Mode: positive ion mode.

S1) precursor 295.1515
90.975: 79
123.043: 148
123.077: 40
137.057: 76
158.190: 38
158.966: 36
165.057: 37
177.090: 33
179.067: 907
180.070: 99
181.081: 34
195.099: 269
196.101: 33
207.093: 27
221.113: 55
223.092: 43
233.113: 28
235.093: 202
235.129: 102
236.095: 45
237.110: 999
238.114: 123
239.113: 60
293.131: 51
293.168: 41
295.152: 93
Ion formula probably C14H24NaO5+. Eluted at 644 s.
Ranked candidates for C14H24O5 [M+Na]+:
- 1,2-bis[(4S)-2,2-dimethyl-1,3-dioxolan-4-yl]but-3-en-2-ol, C=CC(O)(CC1COC(C)(C)O1)C1COC(C)(C)O1 (0.16)
- other (0.84)
Fragment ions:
- 123.077 = C6H12NaO+
- 235.093 = C11H16NaO4+

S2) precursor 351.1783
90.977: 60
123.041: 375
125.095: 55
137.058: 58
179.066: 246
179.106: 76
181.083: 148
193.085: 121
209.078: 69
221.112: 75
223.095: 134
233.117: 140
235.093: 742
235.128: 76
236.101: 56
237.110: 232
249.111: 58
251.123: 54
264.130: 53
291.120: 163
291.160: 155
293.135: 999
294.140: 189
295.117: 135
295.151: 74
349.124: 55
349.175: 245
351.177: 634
Ion C17H28NaO6+, likely [M+Na]+ of C17H28O6; structure open. Eluted at 630 s.
Fragment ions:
- 125.095 = C6H14NaO+
- 179.106 = C11H15O2+
- 235.093 = C11H16NaO4+
- 291.120 = C14H20NaO5+
- 291.160 = C17H23O4+
- 293.135 = C14H22NaO5+
- 295.117 = C13H20NaO6+

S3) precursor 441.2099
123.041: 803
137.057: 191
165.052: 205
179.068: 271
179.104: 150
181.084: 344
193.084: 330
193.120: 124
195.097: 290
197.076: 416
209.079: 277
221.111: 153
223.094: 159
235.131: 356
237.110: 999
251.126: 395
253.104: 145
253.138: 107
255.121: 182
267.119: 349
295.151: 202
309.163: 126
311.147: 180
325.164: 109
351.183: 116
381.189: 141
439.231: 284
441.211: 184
Mass differences fit C2H4O2 to 381.189. Eluted at 619 s.

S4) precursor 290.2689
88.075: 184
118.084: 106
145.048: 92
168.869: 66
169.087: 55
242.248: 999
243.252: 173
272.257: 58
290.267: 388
Ion C16H36NO3+, likely [M+H]+ of C16H35NO3; structure open. Eluted at 322 s.
Ranked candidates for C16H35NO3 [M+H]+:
- N,N-bis(2-hydroxyethyl)dodecan-1-amine oxide, CCCCCCCCCCCC[N+]([O-])(CCO)CCO (0.46)
- other (0.54)
Fragment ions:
- 88.075 = C4H10NO+
- 242.248 = C15H32NO+
- 272.257 = C16H34NO2+
- 290.267 = C16H36NO3+ precursor

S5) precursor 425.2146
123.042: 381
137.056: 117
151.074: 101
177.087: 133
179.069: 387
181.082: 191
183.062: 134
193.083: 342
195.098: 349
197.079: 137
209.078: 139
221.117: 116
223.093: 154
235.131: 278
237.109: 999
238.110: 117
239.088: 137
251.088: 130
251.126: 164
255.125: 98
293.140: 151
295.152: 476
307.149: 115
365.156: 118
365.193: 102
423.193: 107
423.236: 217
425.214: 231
Ion C20H34NaO8+, likely [M+Na]+ of C20H34O8; structure open. Eluted at 631 s.
Fragment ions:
- 151.074 = C7H12NaO2+
- 177.087 = C9H14NaO2+
- 183.062 = C7H12NaO4+
- 193.083 = C9H14NaO3+
- 221.117 = C13H17O3+
- 223.093 = C10H16NaO4+
- 239.088 = C10H16NaO5+
- 251.088 = C11H16NaO5+
- 251.126 = C12H20NaO4+
- 255.125 = C13H19O5+
- 365.156 = C17H26NaO7+
- 365.193 = C18H30NaO6+
- 425.214 = C20H34NaO8+ precursor

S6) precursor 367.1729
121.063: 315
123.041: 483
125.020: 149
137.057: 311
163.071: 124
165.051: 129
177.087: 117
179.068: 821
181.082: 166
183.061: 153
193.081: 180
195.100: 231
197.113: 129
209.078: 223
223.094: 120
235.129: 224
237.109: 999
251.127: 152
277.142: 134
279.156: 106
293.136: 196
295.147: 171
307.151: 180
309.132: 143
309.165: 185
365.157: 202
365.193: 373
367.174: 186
Ion C17H28NaO7+, likely [M+Na]+ of C17H28O7; structure open. Eluted at 636 s.
Fragment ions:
- 121.063 = C6H10NaO+
- 125.020 = C4H6NaO3+
- 223.094 = C10H16NaO4+
- 279.156 = C14H24NaO4+
- 293.136 = C14H22NaO5+
- 307.151 = C15H24NaO5+
- 309.165 = C15H26NaO5+
- 367.174 = C17H28NaO7+ precursor

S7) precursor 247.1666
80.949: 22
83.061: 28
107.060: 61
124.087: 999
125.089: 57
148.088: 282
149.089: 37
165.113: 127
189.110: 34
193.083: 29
Ion formula probably C12H19N6+. Eluted at 630 s.
Fragment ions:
- 107.060 = C6H7N2+
- 124.087 = C6H10N3+
- 148.088 = C8H10N3+
- 165.113 = C8H13N4+

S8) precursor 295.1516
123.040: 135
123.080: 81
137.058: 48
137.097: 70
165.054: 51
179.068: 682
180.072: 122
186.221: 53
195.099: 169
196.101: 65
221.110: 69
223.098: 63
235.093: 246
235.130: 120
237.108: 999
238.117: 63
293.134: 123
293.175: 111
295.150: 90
Ion formula probably C14H24NaO5+. Eluted at 581 s.
Ranked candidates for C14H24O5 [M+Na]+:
- 1,2-bis[(4S)-2,2-dimethyl-1,3-dioxolan-4-yl]but-3-en-2-ol, C=CC(O)(CC1COC(C)(C)O1)C1COC(C)(C)O1 (0.16)
- other (0.84)
Fragment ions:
- 123.080 = C8H11O+
- 137.097 = C9H13O+
- 165.054 = C7H10NaO3+
- 235.093 = C11H16NaO4+

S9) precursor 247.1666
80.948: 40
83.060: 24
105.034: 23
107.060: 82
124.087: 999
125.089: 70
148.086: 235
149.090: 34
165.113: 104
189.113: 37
Ion formula probably C12H19N6+. Eluted at 599 s.
Fragment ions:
- 107.060 = C6H7N2+
- 124.087 = C6H10N3+
- 148.086 = C8H10N3+
- 165.113 = C8H13N4+

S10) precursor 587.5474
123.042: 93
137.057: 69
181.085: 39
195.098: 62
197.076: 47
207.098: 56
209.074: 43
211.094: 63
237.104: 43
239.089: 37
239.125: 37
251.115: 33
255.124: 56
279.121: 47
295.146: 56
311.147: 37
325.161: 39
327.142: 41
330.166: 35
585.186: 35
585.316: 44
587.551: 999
Ion formula probably C36H72N2NaO2+. Another ion of the same compound would help confirm this. Eluted at 542 s.

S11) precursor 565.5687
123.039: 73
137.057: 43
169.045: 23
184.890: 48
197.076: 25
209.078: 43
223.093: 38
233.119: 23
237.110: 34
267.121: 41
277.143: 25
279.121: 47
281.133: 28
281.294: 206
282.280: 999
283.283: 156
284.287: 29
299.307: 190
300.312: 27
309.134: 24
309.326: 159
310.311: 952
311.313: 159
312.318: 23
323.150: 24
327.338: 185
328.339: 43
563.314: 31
[M+H]+ of C36H72N2O2; probably N-[2-(hexadecanoylamino)ethyl]octadecanamide, CCCCCCCCCCCCCCCCCC(=O)NCCNC(=O)CCCCCCCCCCCCCCC or a near isomer. Eluted at 555 s.
Ranked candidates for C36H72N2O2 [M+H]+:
- N-[2-(hexadecanoylamino)ethyl]octadecanamide, CCCCCCCCCCCCCCCCCC(=O)NCCNC(=O)CCCCCCCCCCCCCCC (0.72)
- other (0.28)
Fragment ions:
- 281.294 = C18H37N2+
- 282.280 = C18H36NO+
- 299.307 = C18H39N2O+
- 309.326 = C20H41N2+
- 310.311 = C20H40NO+
- 327.338 = C20H43N2O+

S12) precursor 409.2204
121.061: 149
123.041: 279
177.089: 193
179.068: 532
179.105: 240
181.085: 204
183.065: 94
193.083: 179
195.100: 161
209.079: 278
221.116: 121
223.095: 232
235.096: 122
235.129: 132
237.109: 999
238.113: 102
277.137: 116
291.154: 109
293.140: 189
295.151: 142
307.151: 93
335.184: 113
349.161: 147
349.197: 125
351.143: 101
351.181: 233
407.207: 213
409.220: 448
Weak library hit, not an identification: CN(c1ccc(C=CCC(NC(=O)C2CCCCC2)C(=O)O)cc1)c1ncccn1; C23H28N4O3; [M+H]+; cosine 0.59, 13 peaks. Ranked ion formulas (unconfirmed): C20H34NaO7+ 0.15. Eluted at 638 s.

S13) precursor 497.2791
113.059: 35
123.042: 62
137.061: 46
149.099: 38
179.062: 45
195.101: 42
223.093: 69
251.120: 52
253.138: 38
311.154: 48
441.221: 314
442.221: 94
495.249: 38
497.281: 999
The ion is C28H43NaO4P+. Another ion of the same compound would help confirm this. Eluted at 481 s.

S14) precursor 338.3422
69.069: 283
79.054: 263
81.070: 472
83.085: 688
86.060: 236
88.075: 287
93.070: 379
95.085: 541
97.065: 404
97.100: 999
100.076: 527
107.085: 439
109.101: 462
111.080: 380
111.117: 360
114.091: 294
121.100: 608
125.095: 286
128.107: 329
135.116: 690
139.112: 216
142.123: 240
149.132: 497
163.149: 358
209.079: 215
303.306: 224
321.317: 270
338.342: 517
Ion C22H44NO+, likely [M+H]+ of C22H43NO; structure open. Eluted at 580 s.
Fragment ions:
- 69.069 = C5H9+
- 79.054 = C6H7+
- 81.070 = C6H9+
- 83.085 = C6H11+
- 86.060 = C4H8NO+
- 88.075 = C4H10NO+
- 93.070 = C7H9+
- 95.085 = C7H11+
- 97.065 = C6H9O+
- 97.100 = C7H13+
- 100.076 = C5H10NO+
- 107.085 = C8H11+
- 109.101 = C8H13+
- 111.080 = C7H11O+
- 111.117 = C8H15+
- 114.091 = C6H12NO+
- 121.100 = C9H13+
- 125.095 = C8H13O+
- 128.107 = C7H14NO+
- 135.116 = C10H15+
- 139.112 = C9H15O+
- 142.123 = C8H16NO+
- 149.132 = C11H17+
- 163.149 = C12H19+
- 303.306 = C22H39+
- 321.317 = C22H41O+
- 338.342 = C22H44NO+ precursor

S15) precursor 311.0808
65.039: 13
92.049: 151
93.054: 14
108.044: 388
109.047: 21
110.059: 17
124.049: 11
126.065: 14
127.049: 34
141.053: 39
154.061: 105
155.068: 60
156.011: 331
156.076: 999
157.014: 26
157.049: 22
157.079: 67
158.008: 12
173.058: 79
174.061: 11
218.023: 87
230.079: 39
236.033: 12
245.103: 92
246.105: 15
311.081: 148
[M+H]+ of C12H14N4O4S, probably Sulfadimethoxine, COc1cc(NS(=O)(=O)c2ccc(N)cc2)nc(OC)n1. Eluted at 233 s.
Ranked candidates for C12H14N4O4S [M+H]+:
- Sulfadimethoxine, COc1cc(NS(=O)(=O)c2ccc(N)cc2)nc(OC)n1 (0.79)
- sulphamoprine, COc1cc(OC)nc(NS(=O)(=O)c2ccc(N)cc2)n1 (0.09)
- Sulfadoxine, COc1ncnc(NS(=O)(=O)c2ccc(N)cc2)c1OC (0.05)
- other (0.07)
Fragment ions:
- 92.049 = C6H6N+ (piece *c1ccc(N)cc1)
- 108.044 = C6H6NO+
- 154.061 = C6H8N3O2+ (piece *Nc1cc(OC)nc(OC)n1)
- 156.011 = C6H6NO2S+ (piece *S(=O)(=O)c1ccc(N)cc1)
- 156.076 = C6H10N3O2+ (piece *Nc1cc(OC)nc(OC)n1)
- 218.023 = C6H8N3O4S+ (piece *S(=O)(=O)Nc1cc(OC)nc(OC)n1)
- 245.103 = C12H13N4O2+
- 311.081 = C12H15N4O4S+ precursor

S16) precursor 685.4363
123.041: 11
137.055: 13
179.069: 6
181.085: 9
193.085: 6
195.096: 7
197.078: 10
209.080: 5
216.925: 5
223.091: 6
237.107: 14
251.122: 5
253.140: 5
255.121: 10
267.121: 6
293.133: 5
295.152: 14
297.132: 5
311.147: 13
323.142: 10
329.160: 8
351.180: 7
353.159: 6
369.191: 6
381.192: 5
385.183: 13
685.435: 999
The ion is C42H63NaO4P+. Another ion of the same compound would help confirm this. Eluted at 661 s.

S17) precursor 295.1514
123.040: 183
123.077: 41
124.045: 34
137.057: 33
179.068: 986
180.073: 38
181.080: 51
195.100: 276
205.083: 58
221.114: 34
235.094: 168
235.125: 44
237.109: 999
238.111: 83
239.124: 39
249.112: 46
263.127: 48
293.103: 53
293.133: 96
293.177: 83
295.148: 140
Ion formula probably C14H24NaO5+. Eluted at 612 s.
Ranked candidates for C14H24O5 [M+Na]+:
- 1,2-bis[(4S)-2,2-dimethyl-1,3-dioxolan-4-yl]but-3-en-2-ol, C=CC(O)(CC1COC(C)(C)O1)C1COC(C)(C)O1 (0.16)
- other (0.84)
Fragment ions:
- 123.077 = C6H12NaO+
- 205.083 = C10H14NaO3+
- 235.094 = C11H16NaO4+
- 263.127 = C13H20NaO4+

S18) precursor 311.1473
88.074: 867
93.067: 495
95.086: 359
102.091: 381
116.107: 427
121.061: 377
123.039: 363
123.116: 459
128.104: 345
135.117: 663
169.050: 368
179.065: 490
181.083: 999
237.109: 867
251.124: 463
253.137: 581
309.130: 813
Ion formula probably C14H24NaO6+. A better scan would help confirm this. Eluted at 551 s.
Fragment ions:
- 95.086 = C7H11+
- 135.117 = C10H15+
- 169.050 = C8H9O4+
- 251.124 = C12H20NaO4+

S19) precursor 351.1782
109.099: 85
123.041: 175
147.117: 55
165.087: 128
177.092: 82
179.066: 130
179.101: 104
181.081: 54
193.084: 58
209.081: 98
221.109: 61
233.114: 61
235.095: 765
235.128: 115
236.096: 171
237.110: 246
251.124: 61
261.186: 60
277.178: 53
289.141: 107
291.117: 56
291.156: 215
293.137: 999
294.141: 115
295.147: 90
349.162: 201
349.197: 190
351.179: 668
Ion C17H28NaO6+, likely [M+Na]+ of C17H28O6; structure open. Eluted at 601 s.
Fragment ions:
- 147.117 = C11H15+
- 165.087 = C8H14NaO2+
- 177.092 = C11H13O2+
- 193.084 = C9H14NaO3+
- 233.114 = C12H18NaO3+
- 235.095 = C11H16NaO4+
- 251.124 = C12H20NaO4+
- 277.178 = C15H26NaO3+
- 289.141 = C15H22NaO4+
- 291.156 = C15H24NaO4+
- 351.179 = C17H28NaO6+ precursor

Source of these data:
Mass spectrometer: maXis
Method: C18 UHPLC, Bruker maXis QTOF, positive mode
Run type: blank
Study: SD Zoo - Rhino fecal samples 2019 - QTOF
